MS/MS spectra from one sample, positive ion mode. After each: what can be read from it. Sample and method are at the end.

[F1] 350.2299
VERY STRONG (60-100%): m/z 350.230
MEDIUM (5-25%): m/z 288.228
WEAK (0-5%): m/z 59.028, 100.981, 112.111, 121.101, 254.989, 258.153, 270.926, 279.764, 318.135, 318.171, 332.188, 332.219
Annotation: Composition C18H33NNaO4+; not identified further. This scan alone may not settle the call. tR 7.9 min.

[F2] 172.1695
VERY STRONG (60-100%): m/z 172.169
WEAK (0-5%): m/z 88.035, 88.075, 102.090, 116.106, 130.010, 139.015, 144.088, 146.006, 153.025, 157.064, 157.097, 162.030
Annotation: Best ion formula, uncertain: C10H22NO+. tR 7.9 min.

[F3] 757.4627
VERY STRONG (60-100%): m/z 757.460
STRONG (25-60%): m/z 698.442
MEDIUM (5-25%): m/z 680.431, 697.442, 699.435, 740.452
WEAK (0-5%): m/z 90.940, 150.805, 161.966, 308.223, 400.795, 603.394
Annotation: Best ion formula, uncertain: C42H65N2O10+. This scan alone may not settle the call. tR 8.0 min.

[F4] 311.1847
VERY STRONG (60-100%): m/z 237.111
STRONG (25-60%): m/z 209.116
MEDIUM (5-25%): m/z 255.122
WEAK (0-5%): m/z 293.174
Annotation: Ion C17H27O5+, likely [M+H]+ of C17H26O5; structure open. Estimated probability 0.83. tR 8.1 min.
Fragment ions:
209.116: C12H17O3+ (C5H10O2 lost)
237.111: C13H17O4+ (C4H10O lost)
255.122: C13H19O5+ (C4H8 lost)

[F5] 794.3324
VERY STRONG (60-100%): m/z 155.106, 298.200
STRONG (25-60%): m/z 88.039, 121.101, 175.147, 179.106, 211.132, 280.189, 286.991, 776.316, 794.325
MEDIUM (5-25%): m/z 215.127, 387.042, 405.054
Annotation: Small ions: 155.106 C9H15O2+, 121.101 C9H13+, 88.039 C3H6NO2+. tR 8.1 min.

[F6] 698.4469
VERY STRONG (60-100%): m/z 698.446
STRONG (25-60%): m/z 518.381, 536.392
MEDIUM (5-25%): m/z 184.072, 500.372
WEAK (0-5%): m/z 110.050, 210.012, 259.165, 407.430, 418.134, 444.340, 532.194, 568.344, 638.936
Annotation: Best ion formula, uncertain: C37H64NO11+. Estimated probability 0.57. tR 8.1 min.
Fragment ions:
184.072: C9H12O4+•
500.372: C31H50NO4+ (C6H14O7 lost)
518.381: C31H52NO5+ (C6H12O6 lost)
536.392: C31H54NO6+ (C6H10O5 lost)
698.446: C37H64NO11+ precursor

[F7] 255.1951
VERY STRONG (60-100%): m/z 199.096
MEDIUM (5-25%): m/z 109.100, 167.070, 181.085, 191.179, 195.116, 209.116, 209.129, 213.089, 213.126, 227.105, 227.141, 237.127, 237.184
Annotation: Best ion formula, uncertain: C15H27O3+. tR 8.1 min.

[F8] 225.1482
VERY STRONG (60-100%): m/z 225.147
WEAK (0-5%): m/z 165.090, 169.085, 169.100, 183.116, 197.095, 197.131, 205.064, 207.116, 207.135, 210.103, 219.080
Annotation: Composition C13H21O3+; not identified further. This scan alone may not settle the call. tR 8.2 min.

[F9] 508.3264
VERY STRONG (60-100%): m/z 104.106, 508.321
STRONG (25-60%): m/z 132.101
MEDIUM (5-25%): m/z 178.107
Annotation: Tentative formulas, best first: C28H46NO7+ (score 0.68, explains 62%). Assuming C28H46NO7+: fragments: 178.107 C7H16NO4+, 132.101 C6H14NO2+, 104.106 C5H14NO+. tR 8.2 min.

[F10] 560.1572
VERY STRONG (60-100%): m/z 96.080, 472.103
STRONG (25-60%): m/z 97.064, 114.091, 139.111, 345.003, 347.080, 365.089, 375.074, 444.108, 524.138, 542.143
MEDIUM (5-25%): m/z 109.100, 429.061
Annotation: Losses from the precursor: H2O to 542.143. Tentative formulas, best first: C27H30NO10S+ (score 0.76, explains 96%). If right, neutral C27H29NO10S, [M+H]+. Assuming C27H30NO10S+: fragment formulas: 542.143 C27H28NO9S+, 472.103 C23H22NO8S+, 429.061 C21H17O8S+, 375.074 C15H19O9S+, 365.089 C14H21O9S+, 345.003 C16H9O7S+, 139.111 C9H15O+, 114.091 C6H12NO+, 109.100 C8H13+, 97.064 C6H9O+, 96.080 C6H10N+. tR 8.3 min.

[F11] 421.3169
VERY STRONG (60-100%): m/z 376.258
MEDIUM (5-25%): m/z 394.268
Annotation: Losses from the precursor: C2H7N to 376.258. Tentative formulas, best first: C23H41N4O3+ (score 0.24, explains 66%). tR 8.3 min.

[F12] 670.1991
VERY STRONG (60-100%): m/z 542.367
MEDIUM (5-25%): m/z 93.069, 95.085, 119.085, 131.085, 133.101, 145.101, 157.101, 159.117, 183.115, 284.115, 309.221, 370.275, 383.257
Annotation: Small ions: 159.117 C12H15+, 157.101 C12H13+, 145.101 C11H13+, 133.101 C10H13+, 131.085 C10H11+, 119.085 C9H11+, 95.085 C7H11+, 93.069 C7H9+. tR 8.4 min.

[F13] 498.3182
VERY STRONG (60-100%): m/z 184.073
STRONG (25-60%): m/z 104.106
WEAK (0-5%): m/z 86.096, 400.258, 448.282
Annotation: A weak lead: LPC 15:0;O, C23H48NO8P, [M+H]+. Estimated probability 0.87. tR 8.4 min.
Fragment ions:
104.106: C5H14NO+
184.073: C5H15NO4P+
400.258: C21H39NO4P+ (C2H10O4 lost)
448.282: C22H43NO6P+ (CH6O2 lost)

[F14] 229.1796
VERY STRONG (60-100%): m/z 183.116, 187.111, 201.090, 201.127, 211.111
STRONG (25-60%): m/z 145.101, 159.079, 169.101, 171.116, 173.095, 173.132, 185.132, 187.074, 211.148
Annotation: Composition C13H25O3+; not identified further. This scan alone may not settle the call. tR 8.5 min.

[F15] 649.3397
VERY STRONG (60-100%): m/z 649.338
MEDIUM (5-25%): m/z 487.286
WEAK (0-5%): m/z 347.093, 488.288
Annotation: Ion C29H54NaO14+, likely [M+Na]+ of C29H54O14; structure open. Class: Glycerolipids. Estimated probability 0.98. tR 8.5 min.
Fragment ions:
347.093: C12H20NaO10+
487.286: C23H44NaO9+ (C6H10O5 lost)
649.338: C29H54NaO14+ precursor

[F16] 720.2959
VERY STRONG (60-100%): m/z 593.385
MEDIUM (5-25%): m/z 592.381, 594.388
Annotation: Best ion formula, uncertain: C34H59BrNO6S2+. Estimated probability 0.60. tR 8.6 min.
Fragment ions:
593.385: C34H57O6S+ (H2BrNS lost)

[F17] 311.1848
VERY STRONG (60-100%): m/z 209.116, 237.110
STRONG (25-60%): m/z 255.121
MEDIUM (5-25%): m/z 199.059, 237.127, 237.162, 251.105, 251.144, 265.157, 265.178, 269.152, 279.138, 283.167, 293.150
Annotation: Best ion formula, uncertain: C17H27O5+. Estimated probability 0.87. tR 8.6 min.
Fragment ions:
199.059: C9H11O5+ (C8H16 lost)
209.116: C12H17O3+ (C5H10O2 lost)
237.110: C13H17O4+ (C4H10O lost)
255.121: C13H19O5+ (C4H8 lost)
265.178: C16H25O3+ (CH2O2 lost)

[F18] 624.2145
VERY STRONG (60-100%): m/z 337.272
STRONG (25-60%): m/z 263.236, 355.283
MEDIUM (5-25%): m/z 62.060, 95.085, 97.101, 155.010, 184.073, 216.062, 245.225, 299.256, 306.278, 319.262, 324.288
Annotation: Small ions: 97.101 C7H13+, 95.085 C7H11+, 62.060 C2H8NO+. tR 8.6 min.

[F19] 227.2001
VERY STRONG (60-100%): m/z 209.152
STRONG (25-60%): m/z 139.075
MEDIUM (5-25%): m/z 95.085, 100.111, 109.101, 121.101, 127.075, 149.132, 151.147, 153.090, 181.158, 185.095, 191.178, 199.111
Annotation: Ion C14H27O2+, likely [M+H]+ of C14H26O2; structure open. tR 8.6 min.

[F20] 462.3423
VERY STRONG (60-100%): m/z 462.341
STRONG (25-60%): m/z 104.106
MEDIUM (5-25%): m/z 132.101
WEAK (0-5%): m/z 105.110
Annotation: [M+H]+ of C24H47NO7; a weak lead is LDGCC 14:0, CCCCCCCCCCCCCC(=O)OCC(O)COC(OCC[N+](C)(C)C)C(=O)[O-] or something close to it. Estimated probability 0.63. tR 8.7 min.
Candidates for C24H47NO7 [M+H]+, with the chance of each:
LDGCC 14:0, CCCCCCCCCCCCCC(=O)OCC(O)COC(OCC[N+](C)(C)C)C(=O)[O-] 0.63
something else 0.37
Fragment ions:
104.106: C5H14NO+
132.101: C6H14NO2+
462.341: C24H48NO7+ precursor

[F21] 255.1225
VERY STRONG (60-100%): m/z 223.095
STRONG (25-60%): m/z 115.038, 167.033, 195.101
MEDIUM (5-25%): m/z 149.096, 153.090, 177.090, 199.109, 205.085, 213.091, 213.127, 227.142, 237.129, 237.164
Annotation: Ion C13H19O5+, likely [M+H]+ of C13H18O5; structure open. Estimated probability 0.86. tR 8.8 min.
Fragment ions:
115.038: C5H7O3+ (C8H12O2 lost)
149.096: C10H13O+ (C3H6O4 lost)
153.090: C9H13O2+ (C4H6O3 lost)
167.033: C8H7O4+ (C5H12O lost)
177.090: C11H13O2+ (C2H6O3 lost)
195.101: C11H15O3+ (C2H4O2 lost)
205.085: C12H13O3+ (CH6O2 lost)
223.095: C12H15O4+ (CH4O lost)

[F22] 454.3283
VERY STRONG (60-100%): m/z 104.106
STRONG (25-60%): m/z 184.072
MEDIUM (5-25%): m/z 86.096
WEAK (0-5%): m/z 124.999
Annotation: Probably LPC O-14:0, C22H48NO6P, as [M+H]+. Estimated probability 0.80. tR 8.8 min.
Fragment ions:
86.096: C5H12N+
104.106: C5H14NO+
124.999: C2H6O4P+
184.072: C5H15NO4P+

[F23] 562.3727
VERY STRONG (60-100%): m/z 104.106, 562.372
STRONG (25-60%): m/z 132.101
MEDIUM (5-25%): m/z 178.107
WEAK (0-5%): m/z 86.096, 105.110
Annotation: [M+H]+ of C32H51NO7; a weak lead is LDGCC 22:6, CCC=CCC=CCC=CCC=CCC=CCC=CCCC(=O)OCC(O)COC(OCC[N+](C)(C)C)C(=O)[O-] or something close to it. Estimated probability 0.66. tR 8.9 min.
Candidates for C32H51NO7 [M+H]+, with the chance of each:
LDGCC 22:6, CCC=CCC=CCC=CCC=CCC=CCC=CCCC(=O)OCC(O)COC(OCC[N+](C)(C)C)C(=O)[O-] 0.66
CCC=CCC=CCC=CCC=CCC=CCC=CCCC(=O)OC(CO)COC(OCC[N+](C)(C)C)C(=O)[O-] (in silico) 0.03
something else 0.31
Fragment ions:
104.106: C5H14NO+
132.101: C6H14NO2+
178.107: C7H16NO4+
562.372: C32H52NO7+ precursor

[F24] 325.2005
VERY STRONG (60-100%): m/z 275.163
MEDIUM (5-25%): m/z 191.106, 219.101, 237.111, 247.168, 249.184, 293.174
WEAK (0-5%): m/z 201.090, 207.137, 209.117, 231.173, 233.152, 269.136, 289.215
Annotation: Ion C18H29O5+, likely [M+H]+ of C18H28O5; structure open. Estimated probability 0.88. tR 8.9 min.
Fragment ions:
191.106: C12H15O2+ (C6H14O3 lost)
209.117: C12H17O3+ (C6H12O2 lost)
237.111: C13H17O4+ (C5H12O lost)
247.168: C16H23O2+ (C2H6O3 lost)
249.184: C16H25O2+ (C2H4O3 lost)
275.163: C17H23O3+ (CH6O2 lost)
293.174: C17H25O4+ (CH4O lost)

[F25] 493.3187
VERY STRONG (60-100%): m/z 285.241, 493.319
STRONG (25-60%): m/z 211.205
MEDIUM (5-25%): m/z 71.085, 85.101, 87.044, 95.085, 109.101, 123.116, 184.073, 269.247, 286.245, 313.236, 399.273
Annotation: Tentative formulas, best first: C25H49O7S+ (score 0.80, explains 95%). If right, neutral C25H48O7S, [M+H]+. Assuming C25H49O7S+: fragment formulas: 399.273 C22H39O6+, 313.236 C18H33O4+, 285.241 C17H33O3+, 269.247 C17H33O2+, 211.205 C14H27O+, 123.116 C9H15+, 109.101 C8H13+, 95.085 C7H11+, 87.044 C4H7O2+, 85.101 C6H13+, 71.085 C5H11+. tR 8.9 min.

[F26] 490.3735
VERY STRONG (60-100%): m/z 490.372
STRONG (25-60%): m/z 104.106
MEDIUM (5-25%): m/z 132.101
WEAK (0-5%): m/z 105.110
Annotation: [M+H]+ of C26H51NO7; probably LDGCC 16:0, CCCCCCCCCCCCCCCC(=O)OCC(O)COC(OCC[N+](C)(C)C)C(=O)[O-] or a near isomer. Estimated probability 0.84. tR 9.2 min.
Candidates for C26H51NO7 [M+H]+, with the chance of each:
LDGCC 16:0, CCCCCCCCCCCCCCCC(=O)OCC(O)COC(OCC[N+](C)(C)C)C(=O)[O-] 0.84
something else 0.16
Fragment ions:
104.106: C5H14NO+
132.101: C6H14NO2+
490.372: C26H52NO7+ precursor

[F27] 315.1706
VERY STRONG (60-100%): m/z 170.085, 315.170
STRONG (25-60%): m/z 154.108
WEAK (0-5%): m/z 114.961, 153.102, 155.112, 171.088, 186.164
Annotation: Small ions: 154.108 C6H12N5+, 153.102 C8H13N2O+. tR 9.3 min.

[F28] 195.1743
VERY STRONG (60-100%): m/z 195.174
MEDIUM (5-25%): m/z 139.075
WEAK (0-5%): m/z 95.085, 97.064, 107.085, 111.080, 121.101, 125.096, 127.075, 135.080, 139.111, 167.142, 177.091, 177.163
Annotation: Ion C13H23O+, likely [M+H]+ of C13H22O; structure open. tR 9.5 min.

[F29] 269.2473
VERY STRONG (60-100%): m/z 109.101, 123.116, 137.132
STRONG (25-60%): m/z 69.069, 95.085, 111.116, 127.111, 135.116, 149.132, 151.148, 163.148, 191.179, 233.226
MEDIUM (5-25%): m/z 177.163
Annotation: Ion C17H33O2+, likely [M+H]+ of C17H32O2; structure open. Estimated probability 0.80. tR 9.7 min.
Candidates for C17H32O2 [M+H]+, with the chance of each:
CC(O)CC1C(C)(O)CCC2C(C)(C)CCCC21C 0.12
CC1CC(C)(C)C2CCC(C)(O)C(CCO)C2(C)C1 0.03
something else 0.85
Fragment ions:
69.069: C5H9+
95.085: C7H11+ (C10H22O2 lost)
109.101: C8H13+ (C9H20O2 lost)
111.116: C8H15+ (C9H18O2 lost)
123.116: C9H15+ (C8H18O2 lost)
127.111: C8H15O+ (C9H18O lost)
135.116: C10H15+ (C7H18O2 lost)
137.132: C10H17+ (C7H16O2 lost)
151.148: C11H19+ (C6H14O2 lost)
191.179: C14H23+ (C3H10O2 lost)
233.226: C17H29+ (2 H2O lost)

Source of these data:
Source given for the study: environmental samples
Acquired on: LTQ Orbitrap Elite
Material: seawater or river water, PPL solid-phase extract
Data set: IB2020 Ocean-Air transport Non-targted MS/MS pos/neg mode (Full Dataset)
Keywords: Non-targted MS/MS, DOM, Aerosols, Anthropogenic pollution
